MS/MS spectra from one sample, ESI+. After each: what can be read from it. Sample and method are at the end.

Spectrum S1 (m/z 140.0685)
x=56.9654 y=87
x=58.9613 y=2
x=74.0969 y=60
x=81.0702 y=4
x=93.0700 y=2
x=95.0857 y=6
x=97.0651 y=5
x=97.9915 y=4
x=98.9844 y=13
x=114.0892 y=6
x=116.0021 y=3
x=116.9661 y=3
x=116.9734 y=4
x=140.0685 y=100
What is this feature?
Not annotated. RT = 228 s

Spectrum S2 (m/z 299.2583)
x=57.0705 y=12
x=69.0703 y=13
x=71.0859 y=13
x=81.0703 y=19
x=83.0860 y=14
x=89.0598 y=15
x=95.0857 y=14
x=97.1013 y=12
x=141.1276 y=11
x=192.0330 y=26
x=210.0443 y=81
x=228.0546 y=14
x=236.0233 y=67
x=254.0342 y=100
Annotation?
Likely formula C18H34O3 ([M+H]+, ion C18H35O3+). Much of the strong signal is not assigned to this ion. RT = 229 s

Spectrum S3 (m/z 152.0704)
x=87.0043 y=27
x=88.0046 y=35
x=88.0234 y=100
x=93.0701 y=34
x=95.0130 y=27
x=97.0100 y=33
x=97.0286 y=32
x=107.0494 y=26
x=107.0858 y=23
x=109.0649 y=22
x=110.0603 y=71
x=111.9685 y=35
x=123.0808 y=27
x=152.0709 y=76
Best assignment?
Likely formula C8H9NO2 ([M+H]+, ion C8H10NO2+). RT = 235 s

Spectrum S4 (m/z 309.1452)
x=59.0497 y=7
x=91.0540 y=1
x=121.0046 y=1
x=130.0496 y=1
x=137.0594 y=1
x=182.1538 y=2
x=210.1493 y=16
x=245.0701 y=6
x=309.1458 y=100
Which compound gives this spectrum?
Low-mass fragments fit 130.0496 C5H8NO3+, 91.0540 C7H7+, 59.0497 C3H7O+. RT = 236 s

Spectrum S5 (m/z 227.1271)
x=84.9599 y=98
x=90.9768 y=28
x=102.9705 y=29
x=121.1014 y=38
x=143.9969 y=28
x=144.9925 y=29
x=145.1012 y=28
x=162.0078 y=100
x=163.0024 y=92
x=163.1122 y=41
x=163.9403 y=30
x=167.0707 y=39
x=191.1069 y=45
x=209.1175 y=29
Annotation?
Precursor loses H2O to 209.1175, 2 H2O to 191.1069, CH2O2 + H2O to 163.1122. Low-mass fragments fit 163.1122 C11H15O+, 121.1014 C9H13+. RT = 236 s

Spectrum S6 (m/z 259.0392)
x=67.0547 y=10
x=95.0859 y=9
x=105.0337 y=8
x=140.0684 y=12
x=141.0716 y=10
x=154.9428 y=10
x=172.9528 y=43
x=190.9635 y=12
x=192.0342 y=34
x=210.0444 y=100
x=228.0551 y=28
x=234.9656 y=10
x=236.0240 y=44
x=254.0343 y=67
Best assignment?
Likely metal adduct ion. RT = 240 s

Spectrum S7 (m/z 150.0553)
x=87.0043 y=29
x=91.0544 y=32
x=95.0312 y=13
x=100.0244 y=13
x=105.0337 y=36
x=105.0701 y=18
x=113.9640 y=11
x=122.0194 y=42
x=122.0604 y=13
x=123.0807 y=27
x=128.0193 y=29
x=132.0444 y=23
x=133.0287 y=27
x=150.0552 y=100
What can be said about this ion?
The ion is C8H8NO2+. RT = 242 s

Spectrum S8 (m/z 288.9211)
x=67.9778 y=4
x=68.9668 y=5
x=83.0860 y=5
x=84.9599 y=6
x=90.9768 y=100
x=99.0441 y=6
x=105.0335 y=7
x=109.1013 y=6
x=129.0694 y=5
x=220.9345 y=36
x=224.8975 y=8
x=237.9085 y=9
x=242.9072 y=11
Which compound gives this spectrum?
Likely inorganic or metal-containing ion. RT = 242 s

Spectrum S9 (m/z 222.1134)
x=58.0657 y=15 (C3H8N+)
x=91.0543 y=9 (C7H7+)
x=105.0337 y=100 (C7H5O+)
x=106.0371 y=15
x=119.0493 y=16 (C8H7O+)
x=135.0444 y=4 (C8H7O2+ (C4H9NO lost))
x=163.0392 y=4 (C9H7O3+ (C3H9N lost))
x=163.0756 y=7 (C10H11O2+ (C2H5NO lost))
x=176.9810 y=5
x=178.1230 y=21 (C11H16NO+ (CO2 lost))
x=180.0657 y=9 (C9H10NO3+ (C3H6 lost))
x=181.0722 y=19
x=199.9968 y=7
x=222.1129 y=32 (precursor)
Identity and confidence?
Tentative composition C12H16NO3+. This scan alone may not settle the call. RT = 243 s

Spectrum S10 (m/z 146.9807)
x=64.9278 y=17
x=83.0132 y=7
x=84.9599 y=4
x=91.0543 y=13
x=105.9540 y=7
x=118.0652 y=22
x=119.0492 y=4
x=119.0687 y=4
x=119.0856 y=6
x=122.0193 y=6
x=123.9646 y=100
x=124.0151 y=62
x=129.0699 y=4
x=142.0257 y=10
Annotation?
No annotation. RT = 246 s

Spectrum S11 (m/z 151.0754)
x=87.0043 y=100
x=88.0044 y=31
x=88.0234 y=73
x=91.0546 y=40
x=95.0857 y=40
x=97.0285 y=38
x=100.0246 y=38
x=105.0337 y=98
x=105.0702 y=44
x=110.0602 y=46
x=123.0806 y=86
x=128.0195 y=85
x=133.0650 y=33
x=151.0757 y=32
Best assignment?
The ion is C9H11O2+. May be an in-source fragment. RT = 246 s

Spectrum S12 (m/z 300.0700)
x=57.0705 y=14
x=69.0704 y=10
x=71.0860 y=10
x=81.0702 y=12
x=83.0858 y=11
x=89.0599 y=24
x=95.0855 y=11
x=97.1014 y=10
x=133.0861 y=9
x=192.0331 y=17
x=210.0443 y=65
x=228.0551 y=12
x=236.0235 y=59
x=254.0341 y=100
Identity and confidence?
Low-mass fragments fit 133.0861 C6H13O3+, 97.1014 C7H13+, 95.0855 C7H11+, 89.0599 C4H9O2+, 83.0858 C6H11+, 81.0702 C6H9+, 71.0860 C5H11+, 69.0704 C5H9+, 57.0705 C4H9+. Often a marker: 89.0599 (polyethylene glycol unit); isomers are possible. RT = 248 s

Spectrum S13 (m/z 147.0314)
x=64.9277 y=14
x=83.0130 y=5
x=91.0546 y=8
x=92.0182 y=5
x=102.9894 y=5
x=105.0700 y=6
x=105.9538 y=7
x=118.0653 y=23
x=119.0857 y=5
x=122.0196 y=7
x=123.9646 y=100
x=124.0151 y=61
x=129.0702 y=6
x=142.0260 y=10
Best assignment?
Not annotated. RT = 255 s

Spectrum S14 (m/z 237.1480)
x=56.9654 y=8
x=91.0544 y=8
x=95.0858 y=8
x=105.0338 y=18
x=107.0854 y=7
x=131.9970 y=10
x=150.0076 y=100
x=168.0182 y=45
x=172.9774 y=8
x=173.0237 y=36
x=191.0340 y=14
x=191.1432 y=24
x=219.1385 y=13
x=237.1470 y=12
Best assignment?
The ion is C14H21O3+. This scan alone may not settle the call. Much of the strong signal is not assigned to this ion. RT = 255 s

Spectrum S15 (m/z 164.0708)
x=91.0545 y=5 (C7H7+ (C2H3NO2 lost))
x=95.0491 y=4 (C6H7O+ (C3H3NO lost))
x=100.0246 y=17
x=105.0337 y=12 (C7H5O+ (C2H5NO lost))
x=106.0373 y=5
x=118.0350 y=7
x=119.0496 y=5 (C8H7O+ (CH3NO lost))
x=122.0268 y=4
x=122.0601 y=7 (C7H8NO+ (C2H2O lost))
x=136.0757 y=6 (C8H10NO+ (CO lost))
x=140.0298 y=5
x=146.0602 y=7 (C9H8NO+ (H2O lost))
x=147.0442 y=8 (C9H7O2+ (NH3 lost))
x=164.0709 y=100 (precursor)
Best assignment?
The ion is C9H10NO2+. RT = 258 s

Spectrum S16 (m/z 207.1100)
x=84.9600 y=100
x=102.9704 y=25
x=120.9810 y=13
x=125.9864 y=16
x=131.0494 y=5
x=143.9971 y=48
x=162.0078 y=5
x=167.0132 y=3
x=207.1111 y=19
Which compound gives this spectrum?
Tentative composition C9H16N2NaO2+. This ion alone may not settle the call. Much of the strong signal is not assigned to this ion. RT = 262 s

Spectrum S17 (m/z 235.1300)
x=57.0704 y=77 (C4H9+)
x=81.0701 y=31 (C6H9+)
x=91.0543 y=89 (C7H7+)
x=95.0856 y=46 (C7H11+)
x=105.0697 y=35 (C8H9+)
x=107.0860 y=46 (C8H11+)
x=129.0709 y=31 (C10H9+)
x=161.0602 y=37
x=171.1162 y=29
x=175.1121 y=28 (C12H15O+ (H5NaO2 lost))
x=189.1270 y=38
x=195.0641 y=30
x=217.1226 y=40
x=235.1328 y=100 (precursor)
Annotation?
Likely formula C12H20O3 ([M+Na]+, ion C12H20NaO3+). This ion alone may not settle the call. RT = 263 s

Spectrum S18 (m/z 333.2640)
x=57.0705 y=52 (C4H9+)
x=67.0547 y=44 (C5H7+)
x=69.0703 y=28 (C5H9+)
x=81.0702 y=77 (C6H9+)
x=85.1014 y=25 (C6H13+)
x=95.0857 y=64 (C7H11+)
x=109.1014 y=53 (C8H13+)
x=113.0962 y=37 (C7H13O+)
x=121.1013 y=28 (C9H13+)
x=123.1172 y=23 (C9H15+)
x=127.1119 y=22 (C8H15O+)
x=133.1013 y=21 (C10H13+)
x=135.1171 y=29 (C10H15+)
x=279.2320 y=100 (C18H31O2+ (3 H2O lost))
Identity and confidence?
Likely formula C18H36O5 ([M+H]+, ion C18H37O5+). Class: Fatty Acyls. RT = 263 s.
Chance of each structure for C18H36O5 [M+H]+: 9,11,12-trihydroxyoctadecanoic acid, CCCCCCC(O)C(O)CC(O)CCCCCCCC(=O)O 0.09; 10,11,12-trihydroxyoctadecanoic acid, CCCCCCC(O)C(O)C(O)CCCCCCCCC(=O)O 0.06; 9,10,12-trihydroxyoctadecanoic acid, CCCCCCC(O)CC(O)C(O)CCCCCCCC(=O)O 0.05; not listed 0.80

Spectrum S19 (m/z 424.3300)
x=57.0341 y=100 (C3H5O+)
x=59.0497 y=35 (C3H7O+)
x=60.8924 y=2
x=82.8716 y=2
x=87.9023 y=2
x=90.9768 y=3
x=97.0650 y=4
x=99.0806 y=21 (C6H11O+)
x=101.0960 y=2
x=115.0754 y=13 (C6H11O2+)
x=117.0913 y=5 (C6H13O2+)
x=157.1226 y=40 (C9H17O2+)
x=175.1335 y=4 (C9H19O3+)
x=407.2991 y=4
Best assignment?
[M+NH4]+ of C21H42O7; best candidate, uncertain: C=CCOCC(C)OCC(C)OCC(C)OCC(C)OCC(C)OCC(C)O. Class: Organooxygen compounds. RT = 268 s.
Chance of each structure for C21H42O7 [M+NH4]+: C=CCOCC(C)OCC(C)OCC(C)OCC(C)OCC(C)OCC(C)O 0.60; C=CCOC(C)COC(C)COC(C)COC(C)COC(C)COC(C)CO (in silico) 0.03; not listed 0.37

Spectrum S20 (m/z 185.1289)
x=83.0857 y=4
x=84.9599 y=32
x=98.0602 y=7 (C5H8NO+ (C4H9NO lost))
x=100.0757 y=7 (C5H10NO+ (C4H7NO lost))
x=102.9704 y=8
x=117.9799 y=2
x=120.9809 y=4
x=125.1075 y=24 (C7H13N2+ (C2H4O2 lost))
x=126.0915 y=100 (C7H12NO+ (C2H5NO lost))
x=127.0948 y=2
x=143.1181 y=14 (C7H15N2O+ (C2H2O lost))
x=143.9969 y=5
x=162.0075 y=8
x=185.1286 y=19 (precursor)
Which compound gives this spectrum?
Likely formula C9H16N2O2 ([M+H]+, ion C9H17N2O2+). RT = 270 s.
Chance of each structure for C9H16N2O2 [M+H]+: N-[3-(2-oxopyrrolidin-1-yl)propyl]acetamide, CC(=O)NCCCN1CCCC1=O 0.51; not listed 0.49

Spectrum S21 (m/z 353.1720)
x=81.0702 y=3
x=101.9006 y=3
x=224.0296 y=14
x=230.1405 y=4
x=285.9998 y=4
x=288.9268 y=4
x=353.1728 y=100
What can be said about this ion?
Tentative composition C20H26NaO4+. This scan alone may not settle the call. RT = 271 s

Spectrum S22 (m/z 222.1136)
x=58.0657 y=14 (C3H8N+)
x=91.0542 y=8 (C7H7+)
x=105.0337 y=100 (C7H5O+)
x=106.0370 y=16
x=119.0494 y=16 (C8H7O+)
x=131.0492 y=4 (C9H7O+ (C3H9NO2 lost))
x=149.0235 y=5 (C8H5O3+ (C4H11N lost))
x=163.0754 y=6 (C10H11O2+ (C2H5NO lost))
x=176.9806 y=5
x=178.1230 y=13 (C11H16NO+ (CO2 lost))
x=180.0657 y=9 (C9H10NO3+ (C3H6 lost))
x=181.0721 y=15
x=199.9966 y=4
x=222.1128 y=30 (precursor)
What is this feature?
Tentative composition C12H16NO3+. This scan alone may not settle the call. RT = 274 s

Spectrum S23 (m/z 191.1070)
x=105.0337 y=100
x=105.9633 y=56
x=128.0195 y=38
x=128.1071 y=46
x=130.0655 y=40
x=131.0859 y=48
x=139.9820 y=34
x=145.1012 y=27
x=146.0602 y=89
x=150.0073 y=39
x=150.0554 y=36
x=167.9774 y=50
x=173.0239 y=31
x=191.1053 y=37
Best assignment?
Tentative composition C12H15O2+. Much of the strong signal is not assigned to this ion. RT = 275 s

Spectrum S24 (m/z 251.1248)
x=59.0497 y=26 (C3H7O+)
x=80.9482 y=6
x=81.0702 y=6 (C6H9+)
x=91.0543 y=16 (C7H7+)
x=98.9844 y=16
x=105.0339 y=6 (C7H5O+)
x=137.0596 y=15 (C8H9O2+)
x=147.0804 y=6 (C10H11O+)
x=191.1068 y=6 (C12H15O2+ (H5NaO2 lost))
x=205.1232 y=6
x=209.1177 y=100 (C12H17O3+ (H3NaO lost))
x=233.1173 y=8
x=233.1543 y=6
x=251.1256 y=58 (precursor)
What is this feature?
Tentative composition C12H20NaO4+. This ion alone may not settle the call. RT = 275 s

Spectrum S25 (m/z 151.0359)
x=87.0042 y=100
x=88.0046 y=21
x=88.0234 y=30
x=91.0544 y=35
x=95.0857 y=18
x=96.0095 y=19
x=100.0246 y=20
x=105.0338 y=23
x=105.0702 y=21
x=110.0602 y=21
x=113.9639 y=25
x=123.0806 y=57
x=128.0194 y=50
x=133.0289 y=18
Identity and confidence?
No annotation. RT = 278 s

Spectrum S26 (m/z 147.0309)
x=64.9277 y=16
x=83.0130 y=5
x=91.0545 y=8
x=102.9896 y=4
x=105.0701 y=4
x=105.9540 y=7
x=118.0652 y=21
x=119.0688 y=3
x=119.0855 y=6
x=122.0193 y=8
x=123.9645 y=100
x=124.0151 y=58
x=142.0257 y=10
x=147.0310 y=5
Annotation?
Low-mass fragments fit 83.0130 C4H3O2+. RT = 279 s

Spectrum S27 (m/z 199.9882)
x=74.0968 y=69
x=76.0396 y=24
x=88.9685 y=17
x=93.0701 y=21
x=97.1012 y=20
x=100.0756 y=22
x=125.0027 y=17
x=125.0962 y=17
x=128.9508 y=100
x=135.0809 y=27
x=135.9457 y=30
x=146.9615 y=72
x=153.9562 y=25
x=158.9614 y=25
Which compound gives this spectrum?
Likely iron adduct ion: FeC5H8N2O3+. RT = 279 s

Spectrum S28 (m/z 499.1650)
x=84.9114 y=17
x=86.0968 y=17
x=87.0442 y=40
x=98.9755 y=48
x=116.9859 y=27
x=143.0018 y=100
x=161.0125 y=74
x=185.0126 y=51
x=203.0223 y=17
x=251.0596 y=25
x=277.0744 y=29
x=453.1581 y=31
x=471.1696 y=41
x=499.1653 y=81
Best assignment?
Precursor loses CO to 471.1696. Low-mass fragments fit 87.0442 C4H7O2+, 86.0968 C5H12N+. Often a marker: 86.0968 (leucine or isoleucine immonium); isomers are possible. RT = 291 s

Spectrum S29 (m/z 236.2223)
x=55.0549 y=33 (C4H7+)
x=57.0704 y=52 (C4H9+)
x=83.0858 y=21 (C6H11+)
x=89.0599 y=100
x=91.0544 y=27
x=101.0964 y=53 (C6H13O+)
x=107.0704 y=32 (C4H11O3+)
x=145.1221 y=26
x=150.0077 y=91
x=161.0600 y=21
x=163.1330 y=23 (C8H19O3+ (C4H11N lost))
x=168.0189 y=32
x=173.0237 y=28
x=219.1965 y=22 (C12H27O3+ (NH3 lost))
Best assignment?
[M+NH4]+ of C12H26O3; best candidate, uncertain: 1-[2-(2-butoxyethoxy)ethoxy]butane, CCCCOCCOCCOCCCC. Class: Organooxygen compounds. RT = 298 s.
Chance of each structure for C12H26O3 [M+NH4]+: 1-[2-(2-butoxyethoxy)ethoxy]butane, CCCCOCCOCCOCCCC 0.59; not listed 0.41

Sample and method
Acquired on: Q Exactive
Run type: blank
Method: C18 positive ESI, Q Exactive
Dataset: Amerindians UrbanizationGradient
Keywords: feces, urine, skin, urban
